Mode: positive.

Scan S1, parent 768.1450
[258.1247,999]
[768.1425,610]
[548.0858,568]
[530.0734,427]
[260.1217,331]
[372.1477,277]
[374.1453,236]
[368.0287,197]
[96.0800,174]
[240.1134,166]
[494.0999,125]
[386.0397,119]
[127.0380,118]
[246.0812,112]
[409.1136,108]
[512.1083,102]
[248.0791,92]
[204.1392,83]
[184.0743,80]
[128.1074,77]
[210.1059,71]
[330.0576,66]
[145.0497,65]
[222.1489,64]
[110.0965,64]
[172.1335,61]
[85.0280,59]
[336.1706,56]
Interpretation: Fragments with one fitting formula: 110.0965 C7H12N+, 85.0280 C4H5O2+. It comes off at 6.1 min.

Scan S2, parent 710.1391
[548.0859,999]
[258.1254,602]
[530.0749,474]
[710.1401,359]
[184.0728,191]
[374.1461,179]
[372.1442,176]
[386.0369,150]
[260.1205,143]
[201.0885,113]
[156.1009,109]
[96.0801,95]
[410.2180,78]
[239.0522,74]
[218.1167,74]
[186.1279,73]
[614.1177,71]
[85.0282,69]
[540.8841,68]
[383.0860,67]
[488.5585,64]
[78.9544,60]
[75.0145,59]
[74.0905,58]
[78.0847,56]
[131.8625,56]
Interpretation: Neutral losses: C6H10O5 to 548.0859, C6H12O6 to 530.0749. Fragments with one fitting formula: 96.0801 C6H10N+, 85.0282 C4H5O2+. It comes off at 6.1 min.

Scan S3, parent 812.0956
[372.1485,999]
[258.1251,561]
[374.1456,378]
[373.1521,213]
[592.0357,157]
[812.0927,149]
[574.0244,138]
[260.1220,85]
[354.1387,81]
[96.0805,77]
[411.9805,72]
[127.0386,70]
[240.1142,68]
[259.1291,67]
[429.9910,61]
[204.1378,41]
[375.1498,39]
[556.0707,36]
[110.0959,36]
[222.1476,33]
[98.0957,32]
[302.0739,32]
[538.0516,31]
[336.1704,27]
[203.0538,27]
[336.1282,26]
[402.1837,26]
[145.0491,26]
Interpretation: Fragments with one fitting formula: 127.0386 C6H7O3+, 96.0805 C6H10N+. It comes off at 6.2 min.

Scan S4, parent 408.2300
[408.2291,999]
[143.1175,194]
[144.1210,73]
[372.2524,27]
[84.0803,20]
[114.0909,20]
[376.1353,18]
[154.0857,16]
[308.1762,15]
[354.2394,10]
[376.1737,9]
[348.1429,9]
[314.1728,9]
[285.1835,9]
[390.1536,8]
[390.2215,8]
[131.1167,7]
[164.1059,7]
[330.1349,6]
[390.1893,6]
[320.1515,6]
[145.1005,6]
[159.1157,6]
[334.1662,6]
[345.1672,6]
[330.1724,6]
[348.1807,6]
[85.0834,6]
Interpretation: Neutral losses: HCl to 372.2524. Fragments with one fitting formula: 154.0857 C8H12NO2+, 143.1175 C7H15N2O+, 114.0909 C6H12NO+, 84.0803 C5H10N+. It comes off at 6.2 min.

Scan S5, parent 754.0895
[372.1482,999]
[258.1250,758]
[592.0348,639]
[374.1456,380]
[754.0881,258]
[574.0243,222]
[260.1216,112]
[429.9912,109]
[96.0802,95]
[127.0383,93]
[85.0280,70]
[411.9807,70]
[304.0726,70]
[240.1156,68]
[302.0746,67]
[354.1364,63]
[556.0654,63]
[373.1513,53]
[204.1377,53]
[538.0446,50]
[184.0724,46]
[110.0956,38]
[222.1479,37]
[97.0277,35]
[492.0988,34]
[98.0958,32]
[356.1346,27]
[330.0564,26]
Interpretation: Neutral losses: C6H10O5 to 592.0348, C6H12O6 to 574.0243. Fragments with one fitting formula: 127.0383 C6H7O3+, 96.0802 C6H10N+, 85.0280 C4H5O2+. It comes off at 6.2 min.

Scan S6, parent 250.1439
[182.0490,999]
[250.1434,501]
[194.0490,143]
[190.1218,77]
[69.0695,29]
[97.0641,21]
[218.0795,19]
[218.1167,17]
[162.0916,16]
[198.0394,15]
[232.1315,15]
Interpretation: Ion formula C14H20NO3+; adduct and structure open. This scan alone may not settle the call. It comes off at 6.3 min.

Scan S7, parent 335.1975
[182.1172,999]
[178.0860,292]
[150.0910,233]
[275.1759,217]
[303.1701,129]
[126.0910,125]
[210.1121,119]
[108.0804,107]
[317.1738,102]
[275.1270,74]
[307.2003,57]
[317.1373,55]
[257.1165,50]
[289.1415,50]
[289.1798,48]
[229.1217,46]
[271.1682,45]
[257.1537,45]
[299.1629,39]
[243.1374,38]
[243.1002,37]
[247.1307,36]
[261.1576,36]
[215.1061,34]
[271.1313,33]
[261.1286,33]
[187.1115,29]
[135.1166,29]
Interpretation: Best ion formula, uncertain: C18H27N2O4+. (p = 0.77). It comes off at 6.3 min.
Annotated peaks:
  307.2003 = C17H27N2O3+ loss of CO
  303.1701 = C17H23N2O3+ loss of CH4O
  275.1270 = C16H19O4+ loss of C2H8N2
  257.1537 = C17H21O2+ loss of CH6N2O2
  257.1165 = C16H17O3+ loss of C2H10N2O
  229.1217 = C15H17O2+
  210.1121 = C11H16NO3+
  182.1172 = C10H16NO2+
  178.0860 = C10H12NO2+
  150.0910 = C9H12NO+
  126.0910 = C7H12NO+
  108.0804 = C7H10N+

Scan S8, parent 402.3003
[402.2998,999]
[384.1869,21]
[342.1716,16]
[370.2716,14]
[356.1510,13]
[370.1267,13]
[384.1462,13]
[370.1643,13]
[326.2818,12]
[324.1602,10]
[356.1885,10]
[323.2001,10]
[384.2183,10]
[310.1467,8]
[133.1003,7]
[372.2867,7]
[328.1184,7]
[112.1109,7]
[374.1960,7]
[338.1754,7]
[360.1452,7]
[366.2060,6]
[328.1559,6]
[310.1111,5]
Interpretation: Best ion formula, uncertain: C25H40NO3+. This scan alone may not settle the call. It comes off at 6.3 min.

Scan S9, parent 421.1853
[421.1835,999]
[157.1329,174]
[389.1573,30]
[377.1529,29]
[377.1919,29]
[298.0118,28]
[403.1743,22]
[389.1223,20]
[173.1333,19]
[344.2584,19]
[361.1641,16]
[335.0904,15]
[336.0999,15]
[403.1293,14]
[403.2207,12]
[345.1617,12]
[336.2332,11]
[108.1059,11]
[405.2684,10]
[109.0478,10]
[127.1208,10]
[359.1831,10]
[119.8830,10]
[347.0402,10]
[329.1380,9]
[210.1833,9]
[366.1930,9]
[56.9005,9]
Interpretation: Best ion formula, uncertain: C22H29O8+. This scan alone may not settle the call. It comes off at 6.4 min.

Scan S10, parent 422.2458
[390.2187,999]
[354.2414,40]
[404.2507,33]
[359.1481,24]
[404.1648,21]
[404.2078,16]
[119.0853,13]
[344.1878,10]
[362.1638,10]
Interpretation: Neutral losses: CH4O to 390.2187. Ranked ion formulas (unconfirmed): C24H37ClNO3+ (67% of fragment height). It comes off at 6.4 min.

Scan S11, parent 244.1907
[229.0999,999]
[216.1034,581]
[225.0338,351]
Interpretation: Best ion formula, uncertain: C13H26NO3+. This scan alone may not settle the call. It comes off at 6.4 min.

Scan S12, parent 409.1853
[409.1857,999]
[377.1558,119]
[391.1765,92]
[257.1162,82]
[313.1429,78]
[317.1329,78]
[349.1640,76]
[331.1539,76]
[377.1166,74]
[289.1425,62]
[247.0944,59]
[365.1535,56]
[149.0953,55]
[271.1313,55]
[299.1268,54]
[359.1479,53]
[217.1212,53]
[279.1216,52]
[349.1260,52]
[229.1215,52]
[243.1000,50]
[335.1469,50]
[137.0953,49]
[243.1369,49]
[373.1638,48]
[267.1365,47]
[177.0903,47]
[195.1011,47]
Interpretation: Best ion formula, uncertain: C21H29O8+. (p = 0.65). It comes off at 6.4 min.
Annotated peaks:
  409.1857 = precursor
  373.1638 = C21H25O6+ loss of 2 H2O
  359.1479 = C20H23O6+ loss of CH6O2
  349.1640 = C19H25O6+ loss of C2H4O2
  331.1539 = C19H23O5+ loss of C2H6O3
  313.1429 = C19H21O4+ loss of C2H8O4
  299.1268 = C18H19O4+
  289.1425 = C17H21O4+
  279.1216 = C15H19O5+
  271.1313 = C17H19O3+
  267.1365 = C18H19O2+
  257.1162 = C16H17O3+
  243.1369 = C16H19O2+
  243.1000 = C15H15O3+
  229.1215 = C15H17O2+
  217.1212 = C14H17O2+
  195.1011 = C11H15O3+
  177.0903 = C11H13O2+
  149.0953 = C10H13O+
  137.0953 = C9H13O+

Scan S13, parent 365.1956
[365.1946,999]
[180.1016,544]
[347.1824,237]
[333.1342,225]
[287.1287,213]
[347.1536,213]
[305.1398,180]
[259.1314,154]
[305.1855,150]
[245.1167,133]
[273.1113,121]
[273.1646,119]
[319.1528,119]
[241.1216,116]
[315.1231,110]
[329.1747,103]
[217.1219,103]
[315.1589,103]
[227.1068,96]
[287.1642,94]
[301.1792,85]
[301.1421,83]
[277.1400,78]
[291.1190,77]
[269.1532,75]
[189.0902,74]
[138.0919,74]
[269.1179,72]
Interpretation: Best ion formula, uncertain: C20H29O6+. Possibly formed in the source. It comes off at 6.5 min.

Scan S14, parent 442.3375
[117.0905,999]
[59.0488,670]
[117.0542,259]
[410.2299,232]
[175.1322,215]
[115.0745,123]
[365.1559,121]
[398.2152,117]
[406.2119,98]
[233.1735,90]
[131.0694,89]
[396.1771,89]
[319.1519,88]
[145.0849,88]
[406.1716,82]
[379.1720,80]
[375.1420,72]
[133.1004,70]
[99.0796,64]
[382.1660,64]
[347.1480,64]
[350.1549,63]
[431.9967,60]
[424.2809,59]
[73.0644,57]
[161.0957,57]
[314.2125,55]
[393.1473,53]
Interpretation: Likely PPG (7), CC(O)COC(C)COC(C)COC(C)COC(C)COC(C)COC(C)CO (C21H44O8, [M+NH4]+). (p = 0.83). It comes off at 6.5 min.
Ranked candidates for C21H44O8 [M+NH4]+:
  0.83 PPG (7), CC(O)COC(C)COC(C)COC(C)COC(C)COC(C)COC(C)CO
  0.17 other
Annotated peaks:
  233.1735 = C12H25O4+
  175.1322 = C9H19O3+
  161.0957 = C11H13O+
  145.0849 = C7H13O3+
  133.1004 = C10H13+
  131.0694 = C6H11O3+
  117.0905 = C6H13O2+
  117.0542 = C5H9O3+
  115.0745 = C6H11O2+
  99.0796 = C6H11O+
  73.0644 = C4H9O+
  59.0488 = C3H7O+

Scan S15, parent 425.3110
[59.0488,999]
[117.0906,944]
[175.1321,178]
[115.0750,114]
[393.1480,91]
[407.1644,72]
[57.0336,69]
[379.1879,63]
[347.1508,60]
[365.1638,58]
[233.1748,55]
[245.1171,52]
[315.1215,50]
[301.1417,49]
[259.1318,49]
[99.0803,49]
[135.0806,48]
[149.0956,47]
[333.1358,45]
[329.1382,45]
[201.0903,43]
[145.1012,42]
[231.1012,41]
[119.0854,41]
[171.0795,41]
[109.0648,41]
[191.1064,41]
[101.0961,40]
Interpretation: Likely PPG (7), CC(O)COC(C)COC(C)COC(C)COC(C)COC(C)COC(C)CO (C21H44O8, [M+H]+). Class: Organooxygen compounds. (p = 0.86). It comes off at 6.5 min.
Ranked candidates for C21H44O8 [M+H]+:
  0.86 PPG (7), CC(O)COC(C)COC(C)COC(C)COC(C)COC(C)COC(C)CO
  0.14 other
Annotated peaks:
  233.1748 = C12H25O4+
  191.1064 = C12H15O2+
  175.1321 = C9H19O3+
  171.0795 = C12H11O+
  149.0956 = C10H13O+
  145.1012 = C11H13+
  135.0806 = C9H11O+
  119.0854 = C9H11+
  117.0906 = C6H13O2+
  115.0750 = C6H11O2+
  109.0648 = C7H9O+
  101.0961 = C6H13O+
  99.0803 = C6H11O+
  59.0488 = C3H7O+
  57.0336 = C3H5O+

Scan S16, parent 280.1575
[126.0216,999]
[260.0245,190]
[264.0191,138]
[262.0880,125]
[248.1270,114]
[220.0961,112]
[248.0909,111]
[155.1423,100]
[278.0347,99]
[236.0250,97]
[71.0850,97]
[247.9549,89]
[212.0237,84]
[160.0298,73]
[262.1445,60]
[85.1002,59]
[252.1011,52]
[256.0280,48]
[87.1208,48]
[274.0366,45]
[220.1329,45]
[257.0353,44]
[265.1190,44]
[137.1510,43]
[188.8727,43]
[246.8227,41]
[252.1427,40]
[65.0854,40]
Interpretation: [M+H]+ of C12H25NO4S; best candidate, uncertain: Tau-C10:0, CCCCCCCCCC(=O)NCCS(=O)(=O)O. Class: Fatty Acyls. (p = 0.53). It comes off at 6.5 min.
Ranked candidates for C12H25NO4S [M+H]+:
  0.53 Tau-C10:0, CCCCCCCCCC(=O)NCCS(=O)(=O)O
  0.47 other
Annotated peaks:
  155.1423 = C10H19O+
  126.0216 = C2H8NO3S+
  85.1002 = C6H13+
  71.0850 = C5H11+

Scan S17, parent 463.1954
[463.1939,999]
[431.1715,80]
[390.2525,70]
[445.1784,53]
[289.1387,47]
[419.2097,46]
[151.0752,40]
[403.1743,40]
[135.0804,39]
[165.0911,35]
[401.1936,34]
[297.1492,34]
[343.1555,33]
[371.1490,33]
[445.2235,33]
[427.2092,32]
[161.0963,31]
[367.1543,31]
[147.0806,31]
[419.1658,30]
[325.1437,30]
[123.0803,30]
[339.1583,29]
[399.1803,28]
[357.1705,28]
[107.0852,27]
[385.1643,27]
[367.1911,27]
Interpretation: Ion formula C24H31O9+; adduct and structure open. This scan alone may not settle the call. It comes off at 6.6 min.

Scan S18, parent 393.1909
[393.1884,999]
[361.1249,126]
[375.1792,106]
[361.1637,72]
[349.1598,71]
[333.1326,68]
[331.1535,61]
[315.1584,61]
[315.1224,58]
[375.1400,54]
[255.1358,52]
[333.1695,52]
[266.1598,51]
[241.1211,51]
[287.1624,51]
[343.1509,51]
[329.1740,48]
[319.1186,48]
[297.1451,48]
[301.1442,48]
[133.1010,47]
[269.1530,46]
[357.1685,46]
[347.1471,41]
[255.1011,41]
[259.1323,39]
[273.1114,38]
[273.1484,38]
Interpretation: C21H29O7+; most likely C21H28O7 as [M+H]+. No structure assigned. (p = 0.74). It comes off at 6.6 min.
Annotated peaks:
  393.1884 = precursor
  375.1792 = C21H27O6+ loss of H2O
  361.1637 = C20H25O6+ loss of CH4O
  357.1685 = C21H25O5+ loss of 2 H2O
  347.1471 = C19H23O6+ loss of C2H6O
  333.1695 = C19H25O5+ loss of C2H4O2
  333.1326 = C18H21O6+ loss of C3H8O
  331.1535 = C19H23O5+ loss of C2H6O2
  329.1740 = C20H25O4+ loss of CH2O2 + H2O
  315.1584 = C19H23O4+ loss of C2H6O3
  315.1224 = C18H19O5+ loss of C3H10O2
  287.1624 = C18H23O3+
  273.1484 = C17H21O3+
  273.1114 = C16H17O4+
  269.1530 = C18H21O2+
  259.1323 = C16H19O3+
  241.1211 = C16H17O2+
  133.1010 = C10H13+

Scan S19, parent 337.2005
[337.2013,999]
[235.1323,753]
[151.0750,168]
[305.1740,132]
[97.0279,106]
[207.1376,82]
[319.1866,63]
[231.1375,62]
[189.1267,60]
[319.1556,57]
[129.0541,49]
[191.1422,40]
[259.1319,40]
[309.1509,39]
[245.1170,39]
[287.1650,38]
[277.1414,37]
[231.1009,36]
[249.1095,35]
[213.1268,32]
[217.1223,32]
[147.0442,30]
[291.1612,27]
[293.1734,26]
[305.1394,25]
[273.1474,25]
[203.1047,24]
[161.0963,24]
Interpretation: C19H29O5+; most likely C19H28O5 as [M+H]+. No structure assigned. (p = 0.81). It comes off at 6.6 min.
Annotated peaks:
  337.2013 = precursor
  305.1740 = C18H25O4+ loss of CH4O
  259.1319 = C16H19O3+ loss of C3H10O2
  235.1323 = C14H19O3+
  231.1375 = C15H19O2+
  217.1223 = C14H17O2+
  207.1376 = C13H19O2+
  191.1422 = C13H19O+
  189.1267 = C13H17O+
  151.0750 = C9H11O2+
  129.0541 = C6H9O3+
  97.0279 = C5H5O2+

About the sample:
Source given for the study: environmental samples
Instrument: LTQ Orbitrap Elite
Study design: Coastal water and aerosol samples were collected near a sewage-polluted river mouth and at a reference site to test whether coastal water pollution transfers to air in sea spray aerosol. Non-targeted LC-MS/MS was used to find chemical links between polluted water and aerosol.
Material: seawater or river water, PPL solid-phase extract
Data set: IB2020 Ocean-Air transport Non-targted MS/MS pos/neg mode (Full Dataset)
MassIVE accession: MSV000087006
